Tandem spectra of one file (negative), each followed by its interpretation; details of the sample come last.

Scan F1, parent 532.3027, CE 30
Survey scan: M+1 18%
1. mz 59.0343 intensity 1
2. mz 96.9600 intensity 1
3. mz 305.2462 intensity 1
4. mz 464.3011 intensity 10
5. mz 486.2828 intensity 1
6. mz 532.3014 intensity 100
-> Tentative composition C27H47ClNO7-. This ion alone may not settle the call. RT 4.5 min.

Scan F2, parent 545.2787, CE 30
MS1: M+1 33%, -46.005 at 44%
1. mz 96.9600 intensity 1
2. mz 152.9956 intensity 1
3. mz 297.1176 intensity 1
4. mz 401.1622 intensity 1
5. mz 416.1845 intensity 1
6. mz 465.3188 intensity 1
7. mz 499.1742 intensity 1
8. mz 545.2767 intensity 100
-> Ion formula C27H45O9S-; adduct and structure open. This scan alone may not settle the call. RT 4.5 min.

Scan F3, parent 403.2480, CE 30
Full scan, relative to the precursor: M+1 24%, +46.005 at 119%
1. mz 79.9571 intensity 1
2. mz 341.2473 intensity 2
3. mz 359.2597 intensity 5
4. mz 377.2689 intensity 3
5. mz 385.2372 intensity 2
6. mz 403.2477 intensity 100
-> Likely formula C24H36O5 ([M-H]-, ion C24H35O5-). RT 4.6 min.

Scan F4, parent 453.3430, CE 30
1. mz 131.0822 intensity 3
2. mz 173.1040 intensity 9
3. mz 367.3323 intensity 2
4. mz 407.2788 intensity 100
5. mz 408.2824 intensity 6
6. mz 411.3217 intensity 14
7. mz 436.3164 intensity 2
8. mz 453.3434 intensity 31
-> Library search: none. Candidate ion formulas, none certain: C24H45N4O4- (90% of fragment height). The first would be C24H46N4O4 as [M-H]-. The spectrum may be mixed. RT 4.6 min.

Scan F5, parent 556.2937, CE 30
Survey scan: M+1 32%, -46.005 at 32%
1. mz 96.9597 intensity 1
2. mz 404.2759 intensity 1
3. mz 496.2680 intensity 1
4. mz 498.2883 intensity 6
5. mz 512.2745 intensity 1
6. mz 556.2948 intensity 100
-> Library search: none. Candidate ion formulas, none certain: C28H46NO8S- (71% of fragment height). RT 4.6 min.

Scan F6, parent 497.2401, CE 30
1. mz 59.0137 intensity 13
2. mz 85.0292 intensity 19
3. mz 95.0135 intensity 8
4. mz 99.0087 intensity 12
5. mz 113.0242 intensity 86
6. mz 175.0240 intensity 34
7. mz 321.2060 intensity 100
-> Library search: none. Formula: undetermined. The spectrum may be mixed. RT 4.7 min.

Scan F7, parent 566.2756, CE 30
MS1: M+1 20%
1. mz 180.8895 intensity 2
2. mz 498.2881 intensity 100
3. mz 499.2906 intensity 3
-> Tentative composition C27H45NNaO8S-. This ion alone may not settle the call. RT 4.7 min.

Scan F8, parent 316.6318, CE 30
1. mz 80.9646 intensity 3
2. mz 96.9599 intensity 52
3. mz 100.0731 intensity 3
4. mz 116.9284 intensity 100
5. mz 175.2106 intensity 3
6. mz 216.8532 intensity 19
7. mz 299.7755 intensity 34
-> Reads as inorganic or metal-containing ion. The spectrum may be mixed. RT 4.7 min.

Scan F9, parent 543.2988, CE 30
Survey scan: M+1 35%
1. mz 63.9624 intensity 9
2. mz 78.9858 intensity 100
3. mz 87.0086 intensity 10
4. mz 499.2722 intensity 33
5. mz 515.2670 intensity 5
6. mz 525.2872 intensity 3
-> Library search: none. Candidate ion formulas, none certain: C28H47O8S- (100% of fragment height). The first would be C28H48O8S as [M-H]-. RT 4.8 min.

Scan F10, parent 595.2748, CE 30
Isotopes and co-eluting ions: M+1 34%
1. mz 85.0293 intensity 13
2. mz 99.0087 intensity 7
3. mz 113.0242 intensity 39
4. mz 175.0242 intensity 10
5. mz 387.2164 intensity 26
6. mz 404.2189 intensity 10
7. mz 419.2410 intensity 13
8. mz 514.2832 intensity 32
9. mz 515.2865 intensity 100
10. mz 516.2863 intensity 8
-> Likely formula C30H44O12 ([M-H]-, ion C30H43O12-). RT 4.8 min.

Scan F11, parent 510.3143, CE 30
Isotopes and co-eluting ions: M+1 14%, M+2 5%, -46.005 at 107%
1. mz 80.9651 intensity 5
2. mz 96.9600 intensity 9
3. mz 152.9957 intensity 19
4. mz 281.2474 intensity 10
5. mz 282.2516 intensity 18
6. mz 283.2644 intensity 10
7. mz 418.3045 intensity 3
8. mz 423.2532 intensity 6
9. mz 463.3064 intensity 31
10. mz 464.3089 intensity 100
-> Ion formula C28H45O8-; adduct and structure open. The selected precursor is its M+1 isotope peak. RT 4.8 min.

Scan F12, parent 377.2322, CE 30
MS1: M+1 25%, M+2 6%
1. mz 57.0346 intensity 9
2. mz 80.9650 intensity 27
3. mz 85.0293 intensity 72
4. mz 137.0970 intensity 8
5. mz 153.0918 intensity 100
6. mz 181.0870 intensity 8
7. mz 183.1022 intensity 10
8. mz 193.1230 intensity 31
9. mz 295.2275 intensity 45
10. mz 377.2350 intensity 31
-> Likely the lipid FA 22:5;O3 (C22H34O5, [M-H]-). RT 4.8 min.

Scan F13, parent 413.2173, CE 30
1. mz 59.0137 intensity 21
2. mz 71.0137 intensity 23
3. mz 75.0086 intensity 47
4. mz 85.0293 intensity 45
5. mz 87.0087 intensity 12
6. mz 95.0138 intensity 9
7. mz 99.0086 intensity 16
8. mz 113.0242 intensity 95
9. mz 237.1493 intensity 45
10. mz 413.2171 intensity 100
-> Likely formula C21H34O8 ([M-H]-, ion C21H33O8-). The spectrum may be mixed. RT 4.8 min.

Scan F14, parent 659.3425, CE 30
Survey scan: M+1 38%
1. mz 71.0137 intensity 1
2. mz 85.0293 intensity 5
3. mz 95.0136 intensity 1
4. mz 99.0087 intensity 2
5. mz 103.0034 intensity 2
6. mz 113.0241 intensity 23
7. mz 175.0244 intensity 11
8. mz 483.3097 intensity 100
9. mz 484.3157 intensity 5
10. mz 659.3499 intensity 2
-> Likely formula C36H52O11 ([M-H]-, ion C36H51O11-). RT 4.9 min.

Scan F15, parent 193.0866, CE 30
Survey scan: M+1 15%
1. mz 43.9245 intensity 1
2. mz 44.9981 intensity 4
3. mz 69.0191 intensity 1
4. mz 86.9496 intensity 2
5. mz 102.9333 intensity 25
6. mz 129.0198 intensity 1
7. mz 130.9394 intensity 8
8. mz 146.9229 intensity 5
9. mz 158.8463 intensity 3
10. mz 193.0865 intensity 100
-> Reads as inorganic or metal-containing ion. RT 4.9 min.

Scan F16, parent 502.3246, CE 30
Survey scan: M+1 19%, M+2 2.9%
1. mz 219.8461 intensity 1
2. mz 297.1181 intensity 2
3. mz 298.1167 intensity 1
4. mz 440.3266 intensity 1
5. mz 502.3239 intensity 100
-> Tentative composition C30H45O6-. The selected precursor is its M+1 isotope peak. RT 4.9 min.

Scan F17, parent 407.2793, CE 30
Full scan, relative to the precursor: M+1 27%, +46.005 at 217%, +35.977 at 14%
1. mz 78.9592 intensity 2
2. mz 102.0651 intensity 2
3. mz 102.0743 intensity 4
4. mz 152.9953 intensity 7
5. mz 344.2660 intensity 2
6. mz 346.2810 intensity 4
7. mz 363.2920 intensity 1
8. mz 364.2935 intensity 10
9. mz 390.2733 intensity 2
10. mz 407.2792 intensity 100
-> Tentative composition C24H39O5-. May be an in-source fragment. RT 4.9 min.

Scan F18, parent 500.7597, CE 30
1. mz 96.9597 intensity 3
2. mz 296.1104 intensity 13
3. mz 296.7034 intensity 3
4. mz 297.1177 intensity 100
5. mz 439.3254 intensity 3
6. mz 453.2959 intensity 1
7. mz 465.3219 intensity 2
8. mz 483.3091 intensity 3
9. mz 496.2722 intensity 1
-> Reads as multiply charged ion. This ion alone may not settle the call. The spectrum may be mixed. RT 4.9 min.

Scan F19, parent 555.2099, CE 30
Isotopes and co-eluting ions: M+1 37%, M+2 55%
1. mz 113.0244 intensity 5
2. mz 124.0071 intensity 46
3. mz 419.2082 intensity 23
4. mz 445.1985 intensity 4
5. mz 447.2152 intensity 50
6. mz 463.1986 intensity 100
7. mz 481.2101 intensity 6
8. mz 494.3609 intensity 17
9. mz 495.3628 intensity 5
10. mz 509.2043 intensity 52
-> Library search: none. Candidate ion formulas, none certain: C28H35N4O4S2- (81% of fragment height). Losses from the precursor: CH2O2 to 509.2043. RT 4.9 min.

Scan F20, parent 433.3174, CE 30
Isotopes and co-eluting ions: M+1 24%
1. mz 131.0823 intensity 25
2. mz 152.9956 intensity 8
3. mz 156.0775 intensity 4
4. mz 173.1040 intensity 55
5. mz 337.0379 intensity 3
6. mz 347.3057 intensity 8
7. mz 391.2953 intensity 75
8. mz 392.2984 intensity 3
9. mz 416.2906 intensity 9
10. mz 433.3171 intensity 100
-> A weak lead: FA 18:3 amide of arginine, C24H42N4O3, [M-H]-. RT 4.9 min.

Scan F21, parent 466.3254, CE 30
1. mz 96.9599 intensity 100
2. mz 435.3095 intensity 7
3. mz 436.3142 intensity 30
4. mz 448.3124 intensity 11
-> Tentative composition C27H45O6-. The selected precursor is its M+1 isotope peak. The spectrum may be mixed. RT 4.9 min.

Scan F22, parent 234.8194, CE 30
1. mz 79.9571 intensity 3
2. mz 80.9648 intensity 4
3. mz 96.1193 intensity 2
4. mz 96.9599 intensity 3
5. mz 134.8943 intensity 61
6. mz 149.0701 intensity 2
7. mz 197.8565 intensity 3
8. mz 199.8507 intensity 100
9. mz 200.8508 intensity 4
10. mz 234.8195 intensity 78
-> Reads as inorganic or metal-containing ion. RT 5.0 min.

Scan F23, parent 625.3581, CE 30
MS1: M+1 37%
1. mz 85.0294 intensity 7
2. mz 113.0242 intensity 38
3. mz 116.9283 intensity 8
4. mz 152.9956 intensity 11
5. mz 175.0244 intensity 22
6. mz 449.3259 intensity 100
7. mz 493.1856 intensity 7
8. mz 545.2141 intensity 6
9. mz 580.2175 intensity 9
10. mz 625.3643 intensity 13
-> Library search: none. Formula: undetermined. Losses from the precursor: C6H8O6 to 449.3259. RT 5.0 min.

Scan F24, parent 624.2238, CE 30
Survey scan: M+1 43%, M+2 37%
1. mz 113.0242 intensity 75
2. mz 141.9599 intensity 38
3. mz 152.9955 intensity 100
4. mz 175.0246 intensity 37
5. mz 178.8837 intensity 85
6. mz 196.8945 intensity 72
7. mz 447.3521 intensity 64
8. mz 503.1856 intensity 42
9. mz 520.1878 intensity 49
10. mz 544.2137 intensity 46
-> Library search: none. Formula: undetermined. RT 5.0 min.

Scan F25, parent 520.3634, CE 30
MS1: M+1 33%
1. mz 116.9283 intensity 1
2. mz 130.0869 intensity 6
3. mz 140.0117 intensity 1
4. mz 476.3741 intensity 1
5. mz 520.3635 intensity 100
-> Tentatively CCC(C)C(NC(=O)CCC(C)C1CCC2C3CC(O)C4CC(O)CCC4(C)C3CC(O)C12C)C(=O)O or a related isomer (C30H51NO6, [M-H]-). Class: Steroids and steroid derivatives. RT 5.0 min.
Structure candidates for C30H51NO6 [M-H]-, most likely first: CCC(C)C(NC(=O)CCC(C)C1CCC2C3CC(O)C4CC(O)CCC4(C)C3CC(O)C12C)C(=O)O, p=37%; Leucocholic acid, CC(C)CC(NC(=O)CCC(C)C1CCC2C3C(O)CC4CC(O)CCC4(C)C3CC(O)C12C)C(=O)O, p=11%; Ile-CA, CCC(C)C(NC(=O)CCC(C)C1CCC2C3C(O)CC4CC(O)CCC4(C)C3CC(O)C12C)C(=O)O, p=7%; CC(C)CC(NC(=O)CCC(C)C1CCC2C3C(O)C(O)C4CC(O)CCC4(C)C3CCC12C)C(=O)O (in silico), p=3%; none of these, p=42%

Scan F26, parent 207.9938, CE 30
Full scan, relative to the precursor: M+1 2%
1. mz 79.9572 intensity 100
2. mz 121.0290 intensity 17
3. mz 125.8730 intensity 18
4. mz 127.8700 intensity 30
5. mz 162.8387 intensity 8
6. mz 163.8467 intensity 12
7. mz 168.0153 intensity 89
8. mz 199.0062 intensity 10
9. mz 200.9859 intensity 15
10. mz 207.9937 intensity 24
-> Reads as inorganic or metal-containing ion. This scan alone may not settle the call. RT 5.1 min.

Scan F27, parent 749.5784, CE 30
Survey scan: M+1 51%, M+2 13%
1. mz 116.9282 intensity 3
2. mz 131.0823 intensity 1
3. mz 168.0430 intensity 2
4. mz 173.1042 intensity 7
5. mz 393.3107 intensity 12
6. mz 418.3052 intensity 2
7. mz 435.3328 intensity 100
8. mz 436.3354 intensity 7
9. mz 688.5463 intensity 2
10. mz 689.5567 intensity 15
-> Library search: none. Formula: undetermined. Losses from the precursor: C2H4O2 to 689.5567. RT 5.1 min.

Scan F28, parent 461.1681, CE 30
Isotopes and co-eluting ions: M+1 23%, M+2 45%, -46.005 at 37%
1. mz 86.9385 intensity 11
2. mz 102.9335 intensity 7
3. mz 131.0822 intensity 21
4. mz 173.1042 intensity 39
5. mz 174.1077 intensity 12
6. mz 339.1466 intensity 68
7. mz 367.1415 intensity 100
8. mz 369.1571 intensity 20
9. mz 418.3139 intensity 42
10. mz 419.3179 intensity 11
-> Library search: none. Formula: undetermined. RT 5.1 min.

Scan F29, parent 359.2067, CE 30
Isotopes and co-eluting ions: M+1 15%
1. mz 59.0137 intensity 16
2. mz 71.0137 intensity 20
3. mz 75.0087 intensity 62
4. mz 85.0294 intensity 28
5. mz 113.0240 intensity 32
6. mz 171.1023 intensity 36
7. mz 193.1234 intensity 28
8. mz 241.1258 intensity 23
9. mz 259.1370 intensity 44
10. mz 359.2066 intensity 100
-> Tentative composition C18H31O7-. RT 5.1 min.

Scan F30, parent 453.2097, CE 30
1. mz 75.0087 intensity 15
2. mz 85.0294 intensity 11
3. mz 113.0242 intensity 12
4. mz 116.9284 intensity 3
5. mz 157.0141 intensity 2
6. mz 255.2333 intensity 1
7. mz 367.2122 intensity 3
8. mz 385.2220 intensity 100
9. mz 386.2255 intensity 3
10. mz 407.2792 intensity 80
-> Likely formula C20H34O7 ([M-H+HCOONa]-, ion C21H34NaO9-). This ion alone may not settle the call. The spectrum may be mixed. RT 5.1 min.

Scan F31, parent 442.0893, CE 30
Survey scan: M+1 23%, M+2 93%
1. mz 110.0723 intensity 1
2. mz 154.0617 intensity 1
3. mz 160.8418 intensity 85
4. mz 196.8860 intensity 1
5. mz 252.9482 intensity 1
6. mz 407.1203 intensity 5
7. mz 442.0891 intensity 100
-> Reads as inorganic or metal-containing ion. This scan alone may not settle the call. RT 5.2 min.

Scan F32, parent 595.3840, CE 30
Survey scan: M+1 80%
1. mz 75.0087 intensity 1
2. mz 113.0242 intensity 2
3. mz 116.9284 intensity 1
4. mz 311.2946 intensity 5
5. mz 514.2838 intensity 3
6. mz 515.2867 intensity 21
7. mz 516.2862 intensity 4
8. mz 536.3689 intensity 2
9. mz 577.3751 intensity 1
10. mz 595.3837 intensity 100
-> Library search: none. Formula: undetermined. RT 5.2 min.

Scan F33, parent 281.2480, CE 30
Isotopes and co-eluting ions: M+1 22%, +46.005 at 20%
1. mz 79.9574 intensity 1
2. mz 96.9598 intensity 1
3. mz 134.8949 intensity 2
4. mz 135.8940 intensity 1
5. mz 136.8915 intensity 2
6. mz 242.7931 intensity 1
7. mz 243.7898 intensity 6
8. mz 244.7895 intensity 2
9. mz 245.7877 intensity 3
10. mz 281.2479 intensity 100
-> Ion formula C18H33O2-; adduct and structure open. RT 5.2 min.

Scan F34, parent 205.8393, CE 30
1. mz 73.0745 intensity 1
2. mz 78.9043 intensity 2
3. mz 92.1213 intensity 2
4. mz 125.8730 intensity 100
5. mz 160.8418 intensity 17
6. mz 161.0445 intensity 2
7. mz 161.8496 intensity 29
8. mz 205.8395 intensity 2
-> Reads as inorganic or metal-containing ion. RT 5.2 min.

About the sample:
Organism: Mus musculus
Acquired on: Thermo Orbitrap Exploris 120
Extract: 80% methanol-water
Treatment: sodium fluoride (gavage)
Dose: 12 mg/kg
Strain: C57BL/6J
Time: 8 weeks
Material: ileal contents
Project: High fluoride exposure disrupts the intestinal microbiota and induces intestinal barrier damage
